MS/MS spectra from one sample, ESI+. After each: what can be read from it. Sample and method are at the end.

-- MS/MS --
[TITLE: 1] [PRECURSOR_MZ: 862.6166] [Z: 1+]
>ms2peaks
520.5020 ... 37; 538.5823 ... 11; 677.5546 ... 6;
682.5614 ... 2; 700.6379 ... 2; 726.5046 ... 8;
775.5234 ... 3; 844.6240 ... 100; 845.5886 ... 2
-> Best ion formula, uncertain: C46H88NO13+. Much of the strong signal is not assigned to this ion. Eluted at 33.5 min.

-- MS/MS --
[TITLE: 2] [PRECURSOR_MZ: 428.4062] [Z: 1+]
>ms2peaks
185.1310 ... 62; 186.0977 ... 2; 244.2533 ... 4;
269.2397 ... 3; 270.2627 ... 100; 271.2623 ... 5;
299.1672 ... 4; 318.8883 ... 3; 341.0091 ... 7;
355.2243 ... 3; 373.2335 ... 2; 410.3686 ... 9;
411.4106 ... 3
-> Ion formula C26H54NO3+; adduct and structure open. A better scan would help confirm this. Eluted at 33.8 min.

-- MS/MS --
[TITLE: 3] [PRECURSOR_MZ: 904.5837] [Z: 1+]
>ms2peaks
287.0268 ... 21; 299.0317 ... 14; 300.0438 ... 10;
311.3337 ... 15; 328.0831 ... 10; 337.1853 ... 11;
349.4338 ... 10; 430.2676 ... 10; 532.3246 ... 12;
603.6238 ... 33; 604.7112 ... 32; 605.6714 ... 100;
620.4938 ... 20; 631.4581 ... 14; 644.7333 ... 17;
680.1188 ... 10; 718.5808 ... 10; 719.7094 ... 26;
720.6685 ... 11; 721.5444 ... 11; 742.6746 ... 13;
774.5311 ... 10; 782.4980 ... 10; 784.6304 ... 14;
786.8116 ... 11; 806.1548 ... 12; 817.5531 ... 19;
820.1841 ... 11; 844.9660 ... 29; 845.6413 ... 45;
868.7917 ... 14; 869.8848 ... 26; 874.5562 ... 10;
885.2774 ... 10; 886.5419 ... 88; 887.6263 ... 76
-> Best ion formula, uncertain: C47H87NO13P+. Much of the strong signal is not assigned to this ion. Eluted at 34.3 min.

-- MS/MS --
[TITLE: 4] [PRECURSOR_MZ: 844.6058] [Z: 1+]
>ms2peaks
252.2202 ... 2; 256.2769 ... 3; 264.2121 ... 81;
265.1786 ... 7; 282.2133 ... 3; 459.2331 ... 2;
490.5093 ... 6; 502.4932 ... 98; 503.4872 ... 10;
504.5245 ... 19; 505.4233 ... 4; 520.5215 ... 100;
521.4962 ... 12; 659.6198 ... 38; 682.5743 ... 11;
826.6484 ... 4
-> Ion formula C46H86NO12+; adduct and structure open. A better scan would help confirm this. Eluted at 33.6 min.

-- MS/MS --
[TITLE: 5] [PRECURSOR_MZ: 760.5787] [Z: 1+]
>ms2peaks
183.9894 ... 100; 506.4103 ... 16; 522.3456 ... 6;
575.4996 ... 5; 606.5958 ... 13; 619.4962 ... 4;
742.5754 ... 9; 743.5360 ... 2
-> Ion formula C42H83NO8P+; adduct and structure open. A better scan would help confirm this. Eluted at 33.7 min.

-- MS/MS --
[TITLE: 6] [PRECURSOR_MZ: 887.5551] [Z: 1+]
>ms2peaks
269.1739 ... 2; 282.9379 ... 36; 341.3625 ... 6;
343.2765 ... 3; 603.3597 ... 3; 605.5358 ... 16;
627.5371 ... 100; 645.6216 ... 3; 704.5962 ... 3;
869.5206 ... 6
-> Ion formula C45H85NaO13P+; adduct and structure open. A better scan would help confirm this. Eluted at 33.4 min.

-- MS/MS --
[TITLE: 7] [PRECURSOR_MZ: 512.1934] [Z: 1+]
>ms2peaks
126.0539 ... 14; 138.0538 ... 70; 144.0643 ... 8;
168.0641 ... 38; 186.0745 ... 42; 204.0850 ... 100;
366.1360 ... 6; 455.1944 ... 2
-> [M+H-H2O]+ of C20H35NO15; a weak lead is globo-H, CC(=O)NC1C(O)OC(CO)C(O)C1OC1OC(CO)C(O)C(O)C1OC1OC(C)C(O)C(O)C1O or something close to it. Eluted at 33.5 min.
Possible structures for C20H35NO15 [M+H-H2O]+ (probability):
- globo-H, CC(=O)NC1C(O)OC(CO)C(O)C1OC1OC(CO)C(O)C(O)C1OC1OC(C)C(O)C(O)C1O (0.27)
- Glycan Le-X Trisaccharide, CC(=O)NC1C(O)OC(CO)C(OC2OC(CO)C(O)C(O)C2O)C1OC1OC(C)C(O)C(O)C1O (0.08)
- Glycan Le-A Trisaccharide, CC(=O)NC1C(O)OC(CO)C(OC2OC(C)C(O)C(O)C2O)C1OC1OC(CO)C(O)C(O)C1O (0.06)
- not listed (0.59)
Peak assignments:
- 126.0539: C6H8NO2+
- 138.0538: C7H8NO2+
- 144.0643: C6H10NO3+
- 168.0641: C8H10NO3+
- 186.0745: C8H12NO4+
- 204.0850: C8H14NO5+
- 366.1360: C14H24NO10+

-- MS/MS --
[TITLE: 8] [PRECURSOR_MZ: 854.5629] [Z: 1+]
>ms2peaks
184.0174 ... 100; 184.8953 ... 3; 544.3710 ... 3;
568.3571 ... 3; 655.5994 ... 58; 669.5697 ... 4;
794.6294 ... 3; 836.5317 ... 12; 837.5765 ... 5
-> Best ion formula, uncertain: C50H81NO8P+. A better scan would help confirm this. Eluted at 33.1 min.

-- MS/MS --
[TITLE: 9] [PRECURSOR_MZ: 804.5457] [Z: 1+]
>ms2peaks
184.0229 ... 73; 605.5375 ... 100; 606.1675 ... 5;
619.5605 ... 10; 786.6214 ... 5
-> Ion C46H79NO8P+, likely [M+H]+ of C46H78NO8P; structure open. A better scan would help confirm this. Eluted at 33.4 min.
Peak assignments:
- 184.0229: C7H6NO5+
- 619.5605: C40H75O4+

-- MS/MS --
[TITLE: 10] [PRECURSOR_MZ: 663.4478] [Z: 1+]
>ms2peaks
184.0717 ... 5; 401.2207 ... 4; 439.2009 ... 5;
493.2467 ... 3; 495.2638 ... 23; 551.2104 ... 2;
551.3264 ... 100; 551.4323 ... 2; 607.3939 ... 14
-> [M+H]+ of C42H63O4P; probably Tris(2,4-di-tert-butylphenyl)phosphate, CC(C)(C)c1ccc(OP(=O)(Oc2ccc(C(C)(C)C)cc2C(C)(C)C)Oc2ccc(C(C)(C)C)cc2C(C)(C)C)c(C(C)(C)C)c1 or a near isomer. Eluted at 34.2 min.
Possible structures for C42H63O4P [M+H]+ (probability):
- Tris(2,4-di-tert-butylphenyl)phosphate, CC(C)(C)c1ccc(OP(=O)(Oc2ccc(C(C)(C)C)cc2C(C)(C)C)Oc2ccc(C(C)(C)C)cc2C(C)(C)C)c(C(C)(C)C)c1 (0.39)
- tris(3,5-ditert-butylphenyl) phosphate, CC(C)(C)c1cc(OP(=O)(Oc2cc(C(C)(C)C)cc(C(C)(C)C)c2)Oc2cc(C(C)(C)C)cc(C(C)(C)C)c2)cc(C(C)(C)C)c1 (0.04)
- not listed (0.57)
Peak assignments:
- 401.2207: C24H34O3P+
- 439.2009: C26H32O4P+
- 495.2638: C30H40O4P+
- 551.3264: C34H48O4P+

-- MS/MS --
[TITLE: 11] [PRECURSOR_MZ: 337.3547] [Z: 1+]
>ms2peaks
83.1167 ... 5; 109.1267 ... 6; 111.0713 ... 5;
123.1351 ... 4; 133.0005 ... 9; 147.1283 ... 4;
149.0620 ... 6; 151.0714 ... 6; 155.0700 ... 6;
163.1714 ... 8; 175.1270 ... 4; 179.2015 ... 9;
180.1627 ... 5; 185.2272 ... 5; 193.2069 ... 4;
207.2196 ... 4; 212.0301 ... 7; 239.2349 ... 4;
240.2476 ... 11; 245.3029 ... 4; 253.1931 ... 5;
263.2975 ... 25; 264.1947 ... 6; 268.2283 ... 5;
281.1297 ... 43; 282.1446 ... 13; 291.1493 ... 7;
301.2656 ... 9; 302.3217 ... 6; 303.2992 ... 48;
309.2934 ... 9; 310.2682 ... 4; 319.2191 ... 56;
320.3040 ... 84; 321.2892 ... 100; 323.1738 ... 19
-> Best ion formula, uncertain: C22H45N2+. A better scan would help confirm this. Much of the strong signal is not assigned to this ion. Eluted at 34.1 min.

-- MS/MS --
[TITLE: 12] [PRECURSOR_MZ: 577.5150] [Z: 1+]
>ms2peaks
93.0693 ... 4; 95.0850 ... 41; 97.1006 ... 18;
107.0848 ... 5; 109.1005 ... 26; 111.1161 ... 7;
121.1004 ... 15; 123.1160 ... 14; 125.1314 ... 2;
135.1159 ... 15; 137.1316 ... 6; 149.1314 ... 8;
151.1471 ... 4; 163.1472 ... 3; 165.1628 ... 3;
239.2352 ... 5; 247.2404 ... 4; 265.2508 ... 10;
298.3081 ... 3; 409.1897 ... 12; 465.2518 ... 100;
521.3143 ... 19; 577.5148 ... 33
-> Best ion formula, uncertain: C37H69O4+. Eluted at 33.2 min.

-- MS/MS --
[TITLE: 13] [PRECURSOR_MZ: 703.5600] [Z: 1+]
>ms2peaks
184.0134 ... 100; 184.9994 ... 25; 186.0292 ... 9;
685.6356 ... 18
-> Tentatively the lipid SM 34:2;O2 (C39H77N2O6P, [M+H]+). What was isolated is the M+2 isotope of that ion. Eluted at 32.7 min.

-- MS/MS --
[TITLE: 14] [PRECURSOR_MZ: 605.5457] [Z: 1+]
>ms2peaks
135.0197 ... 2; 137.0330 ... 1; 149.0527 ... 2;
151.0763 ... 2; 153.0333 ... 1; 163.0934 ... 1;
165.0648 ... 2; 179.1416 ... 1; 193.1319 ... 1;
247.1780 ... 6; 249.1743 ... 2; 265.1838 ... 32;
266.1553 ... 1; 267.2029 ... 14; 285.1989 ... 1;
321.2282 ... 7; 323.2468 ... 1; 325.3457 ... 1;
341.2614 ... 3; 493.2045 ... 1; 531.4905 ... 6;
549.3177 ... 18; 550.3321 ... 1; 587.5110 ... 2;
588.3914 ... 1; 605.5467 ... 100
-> Ion formula C39H73O4+; adduct and structure open. A better scan would help confirm this. Eluted at 33.3 min.

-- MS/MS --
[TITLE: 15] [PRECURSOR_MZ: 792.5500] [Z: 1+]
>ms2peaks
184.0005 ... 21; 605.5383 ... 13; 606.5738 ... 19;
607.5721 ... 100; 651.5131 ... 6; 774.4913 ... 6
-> Best ion formula, uncertain: C45H79NO8P+. A better scan would help confirm this. Eluted at 34.3 min.

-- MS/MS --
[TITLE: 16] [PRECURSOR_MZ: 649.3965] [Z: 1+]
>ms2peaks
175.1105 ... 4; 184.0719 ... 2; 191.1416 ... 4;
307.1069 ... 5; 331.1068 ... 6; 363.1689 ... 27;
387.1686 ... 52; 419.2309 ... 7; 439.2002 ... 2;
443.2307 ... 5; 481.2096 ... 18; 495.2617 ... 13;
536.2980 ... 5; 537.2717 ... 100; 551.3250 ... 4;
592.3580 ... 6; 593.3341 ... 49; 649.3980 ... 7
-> Neutral losses: C4H8 to 593.3341. Formula candidates: C40H58O5P+, score 0.39; C30H57N4O11+, score 0.15. Eluted at 33.8 min.

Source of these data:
Source: Homo sapiens
Mass spectrometer: LTQ Orbitrap Velos
Preparation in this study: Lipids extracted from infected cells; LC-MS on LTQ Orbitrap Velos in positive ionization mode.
Sample metadata: treatment: mock infection; material: cells; time: 12 h post-infection; strain: 2B4; method: lipidomics, positive ionization, LTQ Orbitrap Velos; dose: MOI 5
Dataset: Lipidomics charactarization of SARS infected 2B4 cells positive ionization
